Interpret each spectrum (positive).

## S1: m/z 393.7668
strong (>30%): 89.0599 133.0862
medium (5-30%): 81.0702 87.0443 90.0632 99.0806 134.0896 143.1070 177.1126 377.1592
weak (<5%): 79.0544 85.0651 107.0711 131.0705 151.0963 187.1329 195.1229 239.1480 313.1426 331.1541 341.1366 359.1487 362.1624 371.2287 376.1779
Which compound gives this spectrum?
By mass alone: 143.1070 C8H15O2+, 133.0862 C6H13O3+, 99.0806 C6H11O+, 89.0599 C4H9O2+, 87.0443 C4H7O2+, 81.0702 C6H9+. Possible markers: 133.0862 (polyethylene glycol unit), 89.0599 (polyethylene glycol unit). Eluted at 350 s.

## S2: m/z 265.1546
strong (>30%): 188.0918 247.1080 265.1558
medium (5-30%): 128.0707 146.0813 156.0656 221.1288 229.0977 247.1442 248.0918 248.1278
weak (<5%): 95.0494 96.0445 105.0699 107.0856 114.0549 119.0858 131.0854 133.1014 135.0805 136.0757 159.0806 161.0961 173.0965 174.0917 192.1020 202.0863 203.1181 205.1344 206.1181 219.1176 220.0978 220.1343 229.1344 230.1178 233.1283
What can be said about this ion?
Composition C14H21N2O3+; not identified further. This scan alone may not settle the call. Eluted at 168 s.

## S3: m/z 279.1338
strong (>30%): 261.1238 [C14H17N2O3+ loss of H2O] 279.1347 [C14H19N2O4+ (precursor)]
medium (5-30%): 149.0236 [C8H5O3+ loss of C6H14N2O] 176.1069 [C11H14NO+ loss of C3H5NO3] 219.1154 233.1292 [C13H17N2O2+ loss of CH2O2] 243.1143 247.1089 [C13H15N2O3+ loss of CH4O] 261.0942 261.1598 262.1077 [C14H16NO4+ loss of NH3]
weak (<5%): 79.0545 [C6H7+] 91.0543 [C7H7+ loss of C7H12N2O4] 105.0700 [C8H9+ loss of C6H10N2O4] 109.0648 [C7H9O+ loss of C7H10N2O3] 110.0602 [C6H8NO+ loss of C8H11NO3] 124.0760 [C7H10NO+ loss of C7H9NO3] 131.0858 [C10H11+ loss of C4H8N2O4] 138.0918 [C8H12NO+ loss of C6H7NO3] 145.1012 [C11H13+ loss of C3H6N2O4] 147.0804 [C10H11O+ loss of C4H8N2O3] 147.1169 [C11H15+ loss of C3H4N2O4] 173.0964 [C12H13O+ loss of C2H6N2O3] 174.0913 [C11H12NO+ loss of C3H7NO3] 187.1113 [C13H15O+ loss of CH4N2O3] 188.1077 [C12H14NO+ loss of C2H5NO3] 215.1067 216.1029 [C13H14NO2+ loss of CH5NO2] 218.1181 [C13H16NO2+ loss of CH3NO2] 220.0973 [C12H14NO3+ loss of C2H5NO] 229.0972 [C13H13N2O2+ loss of CH6O2] 233.0811 [C13H13O4+ loss of CH6N2] 234.1123 [C13H16NO3+ loss of CH3NO] 235.1436 [C13H19N2O2+ loss of CO2] 244.0964 [C14H14NO3+ loss of H2O + NH3] 247.1442
What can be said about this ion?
Best ion formula, uncertain: C14H19N2O4+. Eluted at 187 s.

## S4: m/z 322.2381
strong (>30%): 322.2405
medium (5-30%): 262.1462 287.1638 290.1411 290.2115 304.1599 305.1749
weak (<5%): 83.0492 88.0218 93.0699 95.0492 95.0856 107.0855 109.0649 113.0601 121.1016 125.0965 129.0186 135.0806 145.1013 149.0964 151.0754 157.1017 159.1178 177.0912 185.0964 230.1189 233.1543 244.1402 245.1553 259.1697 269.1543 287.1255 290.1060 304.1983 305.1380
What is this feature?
Losses from the precursor: CH4O to 290.2115. By mass alone: 149.0964 C10H13O+, 145.1013 C11H13+, 135.0806 C9H11O+, 125.0965 C8H13O+, 121.1016 C9H13+, 113.0601 C6H9O2+, 109.0649 C7H9O+, 107.0855 C8H11+, 95.0856 C7H11+, 95.0492 C6H7O+, 93.0699 C7H9+, 83.0492 C5H7O+. Eluted at 465 s.

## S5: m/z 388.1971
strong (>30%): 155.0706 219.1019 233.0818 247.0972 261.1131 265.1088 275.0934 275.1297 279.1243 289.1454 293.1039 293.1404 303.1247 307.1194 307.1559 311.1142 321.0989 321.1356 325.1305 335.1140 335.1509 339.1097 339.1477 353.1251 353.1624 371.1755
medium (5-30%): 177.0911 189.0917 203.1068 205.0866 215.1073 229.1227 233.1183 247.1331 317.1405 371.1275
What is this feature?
By mass alone: 155.0706 C8H11O3+. Eluted at 309 s.

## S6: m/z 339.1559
strong (>30%): 124.0758 [C7H10NO+] 307.1287 [C15H19N2O5+ loss of CH4O] 321.1402 339.1538 [C16H23N2O6+ (precursor)]
medium (5-30%): 119.0857 [C9H11+] 138.0915 [C8H12NO+] 145.1011 [C11H13+ loss of C5H10N2O6] 159.0814 [C11H11O+ loss of C5H12N2O5] 159.1171 [C12H15+ loss of C4H8N2O6] 173.0958 [C12H13O+ loss of C4H10N2O5] 175.0751 [C11H11O2+ loss of C5H12N2O4] 187.0751 [C12H11O2+ loss of C4H12N2O4] 187.1118 [C13H15O+ loss of C3H8N2O5] 201.0909 [C13H13O2+ loss of C3H10N2O4] 203.1063 [C13H15O2+ loss of C3H8N2O4] 205.0838 215.1069 [C14H15O2+ loss of C2H8N2O4] 219.1023 [C13H15O3+ loss of C3H8N2O3] 229.0854 [C14H13O3+ loss of C2H10N2O3] 229.1218 [C15H17O2+ loss of CH6N2O4] 233.1156 243.1015 [C15H15O3+ loss of CH8N2O3] 247.0941 248.1282 [C14H18NO3+ loss of C2H5NO3] 257.1178 261.1111 262.1066 275.0951 275.1290 276.1229 [C15H18NO4+ loss of CH5NO2] 279.1324 289.1190 [C15H17N2O4+ loss of CH6O2] 293.1457 303.1252 307.0924 322.1302
Annotation?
Best ion formula, uncertain: C16H23N2O6+. Eluted at 238 s.

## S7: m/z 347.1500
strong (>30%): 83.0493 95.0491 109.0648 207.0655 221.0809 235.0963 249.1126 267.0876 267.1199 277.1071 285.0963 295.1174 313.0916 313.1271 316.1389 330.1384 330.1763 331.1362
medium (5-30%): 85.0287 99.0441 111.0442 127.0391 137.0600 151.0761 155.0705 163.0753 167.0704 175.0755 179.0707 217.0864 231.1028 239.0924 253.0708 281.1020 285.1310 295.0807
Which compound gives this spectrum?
By mass alone: 155.0705 C8H11O3+, 151.0761 C9H11O2+, 137.0600 C8H9O2+, 127.0391 C6H7O3+, 111.0442 C6H7O2+, 109.0648 C7H9O+, 99.0441 C5H7O2+, 95.0491 C6H7O+, 85.0287 C4H5O2+, 83.0493 C5H7O+. Eluted at 217 s.

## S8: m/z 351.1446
strong (>30%): 157.1017 [C12H13+ loss of C6H10O7] 199.1122 [C14H15O+ loss of C4H8O6] 227.1075 [C15H15O2+ loss of C3H8O5] 241.1227 [C16H17O2+ loss of C2H6O5] 245.1165 259.1326 [C16H19O3+ loss of C2H4O4] 273.1130 [C16H17O4+ loss of C2H6O3] 287.1292 [C17H19O4+ loss of CH2O2 + H2O] 305.1388 [C17H21O5+ loss of CH2O2] 319.1245 333.1341 [C18H21O6+ loss of H2O] 333.1712 351.1450 [C18H23O7+ (precursor)]
medium (5-30%): 119.0858 [C9H11+] 135.0804 [C9H11O+] 145.1012 [C11H13+] 159.0804 [C11H11O+ loss of C7H12O6] 161.0966 [C11H13O+ loss of C7H10O6] 171.1168 [C13H15+ loss of C5H8O7] 173.0964 [C12H13O+ loss of C6H10O6] 185.0966 [C13H13O+ loss of C5H10O6] 187.1118 [C13H15O+ loss of C5H8O6] 189.0906 [C12H13O2+ loss of C6H10O5] 203.1070 [C13H15O2+ loss of C5H8O5] 213.0920 [C14H13O2+ loss of C4H10O5] 213.1276 [C15H17O+ loss of C3H6O6] 217.1217 [C14H17O2+ loss of C4H6O5] 229.1224 [C15H17O2+ loss of C3H6O5] 231.1013 [C14H15O3+ loss of C4H8O4] 255.1017 [C16H15O3+ loss of C2H8O4] 259.0975 [C15H15O4+ loss of C3H8O3] 269.1181 [C17H17O3+ loss of CH6O4] 287.1648 291.1252 315.1225 [C18H19O5+ loss of 2 H2O] 315.1596
Best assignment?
C18H23O7+; most likely C18H22O7 as [M+H]+. No structure assigned. Eluted at 319 s.

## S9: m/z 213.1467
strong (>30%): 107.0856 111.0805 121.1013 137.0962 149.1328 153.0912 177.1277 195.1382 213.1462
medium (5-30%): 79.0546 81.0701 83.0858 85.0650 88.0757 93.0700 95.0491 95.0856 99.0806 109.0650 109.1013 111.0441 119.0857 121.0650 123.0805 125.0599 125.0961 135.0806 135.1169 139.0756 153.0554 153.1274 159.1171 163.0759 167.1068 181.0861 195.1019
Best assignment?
Best ion formula, uncertain: C10H22NaO3+. Another ion of the same compound would help confirm this. Eluted at 405 s.

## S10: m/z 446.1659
strong (>30%): 287.0915 [C16H15O5+ loss of C3H13NO6] 301.1069 [C17H17O5+ loss of C2H11NO6] 305.1016 [C16H17O6+ loss of C3H11NO5] 315.0868 [C17H15O6+ loss of C2H13NO5] 319.1180 [C17H19O6+ loss of C2H9NO5] 329.1014 [C18H17O6+ loss of CH11NO5] 329.1387 333.0969 [C17H17O7+ loss of C2H11NO4] 347.1123 [C18H19O7+ loss of CH9NO4] 347.1500 351.1074 [C17H19O8+ loss of C2H9NO3] 365.1235 [C18H21O8+ loss of CH7NO3] 375.1070 [C19H19O8+ loss of H9NO3] 383.1372 393.1160 411.1279 [C19H23O10+ loss of H2O + NH3] 429.1397 [C19H25O11+ loss of NH3] 446.1601
medium (5-30%): 111.0442 [C6H7O2+] 173.0962 [C12H13O+] 213.0914 [C14H13O2+] 215.1073 [C14H15O2+] 219.1024 [C13H15O3+] 231.1020 [C14H15O3+] 243.1021 [C15H15O3+] 245.1177 [C15H17O3+] 255.1020 [C16H15O3+ loss of C3H13NO8] 257.1171 [C16H17O3+ loss of C3H11NO8] 259.0970 273.1122 [C16H17O4+ loss of C3H11NO7] 289.1079 [C16H17O5+ loss of C3H11NO6] 365.0856 375.1458 379.1023 [C18H19O9+ loss of CH9NO2] 393.1569 397.1142 [C18H21O10+ loss of CH7NO]
Best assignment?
C19H28NO11+; most likely C19H24O11 as [M+NH4]+. No structure assigned. Eluted at 206 s.

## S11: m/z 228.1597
strong (>30%): 135.0805 [C9H11O+ loss of C3H11NO2] 146.0384 193.1225 [C12H17O2+ loss of H2O + NH3]
medium (5-30%): 83.0857 [C6H11+ loss of C6H11NO3] 85.0650 [C5H9O+ loss of C7H13NO2] 109.0649 [C7H9O+ loss of C5H13NO2] 113.0598 [C6H9O2+ loss of C6H13NO] 114.0552 [C5H8NO2+ loss of C7H14O] 147.1168 [C11H15+ loss of CH7NO3] 151.1120 [C10H15O+ loss of C2H7NO2] 175.1119 [C12H15O+ loss of 2 H2O + NH3] 186.0808 196.1333 [C11H18NO2+ loss of CH4O] 211.1331 [C12H19O3+ loss of NH3]
weak (<5%): 76.0218 95.0855 100.1122 [C6H14N+ loss of C6H8O3] 101.0598 107.0856 [C8H11+ loss of C4H11NO3] 109.1014 119.0857 121.1015 123.0807 123.1169 [C9H15+ loss of C3H7NO3] 129.0545 133.1014 165.1274 [C11H17O+ loss of CH5NO2] 168.1390 175.1485
Which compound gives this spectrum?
C12H22NO3+; most likely C12H21NO3 as [M+H]+. No structure assigned. Eluted at 383 s.

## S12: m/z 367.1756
strong (>30%): 117.0911 [C6H13O2+] 367.1735 [C19H27O7+ (precursor)]
medium (5-30%): 109.0648 [C7H9O+] 115.0756 [C6H11O2+] 145.1012 [C11H13+] 157.1012 [C12H13+] 159.0807 [C11H11O+] 159.1165 [C12H15+] 161.0961 [C11H13O+] 171.1169 [C13H15+ loss of C6H12O7] 173.0961 [C12H13O+ loss of C7H14O6] 175.1333 [C9H19O3+ loss of C10H8O4] 187.1120 [C13H15O+ loss of C6H12O6] 201.0916 [C13H13O2+ loss of C6H14O5] 203.1066 [C13H15O2+ loss of C6H12O5] 215.1071 [C14H15O2+ loss of C5H12O5] 225.1279 [C16H17O+ loss of C3H10O6] 229.0867 229.1227 [C15H17O2+ loss of C4H10O5] 243.1015 243.1388 [C16H19O2+ loss of C3H8O5] 247.1318 257.1173 [C16H17O3+ loss of C3H10O4] 257.1532 [C17H21O2+ loss of C2H6O5] 261.1475 271.1331 [C17H19O3+ loss of C2H8O4] 275.1280 [C16H19O4+ loss of C3H8O3] 285.1491 [C18H21O3+ loss of CH6O4] 289.1074 [C16H17O5+ loss of C3H10O2] 289.1433 [C17H21O4+ loss of C2H6O3] 303.1590 [C18H23O4+ loss of CH2O2 + H2O] 317.1390 [C18H21O5+ loss of CH6O2] 331.1537 [C19H23O5+ loss of 2 H2O] 349.1264 349.1650 [C19H25O6+ loss of H2O] 350.1661
Annotation?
Composition C19H27O7+; not identified further. This scan alone may not settle the call. Eluted at 378 s.

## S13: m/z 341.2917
strong (>30%): 171.1494 [C9H19N2O+ loss of C9H18N2O]
medium (5-30%): 89.0598 89.0711 [C3H9N2O+] 101.0598 [C5H9O2+] 117.0548 118.0582 133.0859 189.0915 203.1067 217.1225 245.1176 263.1273 323.1496
weak (<5%): 102.0633 119.0855 [C9H11+] 131.0860 145.1009 [C11H13+ loss of C7H24N4O2] 147.0809 [C10H11O+ loss of C8H26N4O] 161.0963 [C11H13O+ loss of C7H24N4O] 171.1189 173.0965 [C12H13O+ loss of C6H24N4O] 175.0752 [C11H11O2+ loss of C7H26N4] 175.1120 [C12H15O+ loss of C6H22N4O] 185.0962 [C13H13O+ loss of C5H24N4O] 203.0700 217.0872 231.1031 231.1384 249.1105 259.1341 273.1122 277.1438 291.1233 305.1379 306.1413 324.1500
Identity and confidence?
Best ion formula, uncertain: C18H37N4O2+. Eluted at 334 s.

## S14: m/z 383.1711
strong (>30%): 275.1280 [C16H19O4+ loss of C3H8O4] 285.1487 [C18H21O3+ loss of CH6O5] 303.1228 [C17H19O5+ loss of C2H8O3] 303.1589 [C18H23O4+ loss of CH4O4] 321.1335 [C17H21O6+ loss of C2H6O2] 331.1176 [C18H19O6+ loss of CH8O2] 331.1548 349.1284 [C18H21O7+ loss of CH6O] 349.1660 352.1407 367.1389 [C18H23O8+ loss of CH4] 367.1772
medium (5-30%): 157.1017 [C12H13+] 173.0970 [C12H13O+] 201.0909 [C13H13O2+ loss of C6H14O6] 215.1068 [C14H15O2+ loss of C5H12O6] 217.1226 [C14H17O2+ loss of C5H10O6] 229.1225 [C15H17O2+ loss of C4H10O6] 243.1013 243.1379 [C16H19O2+ loss of C3H8O6] 245.1173 [C15H17O3+ loss of C4H10O5] 257.1178 [C16H17O3+ loss of C3H10O5] 259.1333 [C16H19O3+ loss of C3H8O5] 261.1124 [C15H17O4+ loss of C4H10O4] 271.0989 271.1320 285.1122 [C17H17O4+ loss of C2H10O4] 289.1072 [C16H17O5+ loss of C3H10O3] 306.1358 307.1183 [C16H19O6+ loss of C3H8O2] 313.1430 317.1022 [C17H17O6+ loss of C2H10O2] 321.1702 [C18H25O5+ loss of CH2O3] 334.1306 335.1132 [C17H19O7+ loss of C2H8O] 366.1570
Best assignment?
C19H27O8+; most likely C19H26O8 as [M+H]+. No structure assigned. This scan alone may not settle the call. Eluted at 299 s.

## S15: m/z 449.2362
strong (>30%): 449.2357 [C19H38NaO10+ (precursor)]
medium (5-30%): 109.0649 [C7H9O+] 431.1678 447.3456
weak (<5%): 83.0494 [C5H7O+] 95.0492 [C6H7O+] 95.0854 [C7H11+] 97.0648 [C6H9O+] 99.0441 [C5H7O2+] 107.0856 [C8H11+] 119.0856 [C9H11+] 123.0806 [C8H11O+] 131.0859 [C10H11+] 145.1016 [C11H13+] 147.0808 [C10H11O+] 149.0600 [C9H9O2+] 151.0754 [C9H11O2+] 157.1015 [C12H13+] 159.0807 [C11H11O+] 163.0753 [C10H11O2+] 173.0965 [C12H13O+] 183.1169 [C14H15+] 199.1122 [C14H15O+] 237.1276 [C17H17O+] 265.1233 267.1382 269.1185 297.1134 325.1443 339.1588 353.1382 367.1543 371.1503 413.1598 417.1632 417.3131
Annotation?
C19H38NaO10+; most likely C19H38O10 as [M+Na]+. No structure assigned. Another ion of the same compound would help confirm this. Eluted at 343 s.

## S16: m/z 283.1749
strong (>30%): 89.0598 [C4H9O2+ loss of C8H18O5] 133.0860 [C6H13O3+ loss of C6H14O4]
medium (5-30%): 177.1126 [C8H17O4+ loss of C4H10O3] 194.1174 265.1190
weak (<5%): 87.0442 147.0808 176.1072 177.0897 192.1016 220.0966 237.1269 238.1078 239.1489 265.1596 266.1032
Identity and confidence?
[M+H]+ of C12H26O7, probably Hexaethylene glycol, OCCOCCOCCOCCOCCOCCO. Likely class: Organooxygen compounds. Eluted at 168 s.
Chance of each structure for C12H26O7 [M+H]+: Hexaethylene glycol, OCCOCCOCCOCCOCCOCCO, p=82% | something else, p=18%

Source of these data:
Source given for the study: Coral reef
Preparation in this study: Solid-phase extraction of dissolved organic matter from seawater incubations; LC-MS/MS on Q Exactive; feature-based molecular networking with MZmine2.
Material: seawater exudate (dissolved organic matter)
Setting: coral reef, Mo'orea (mesocosm incubation)
Dataset: IIN - Coral Reef Metabolites Moorea
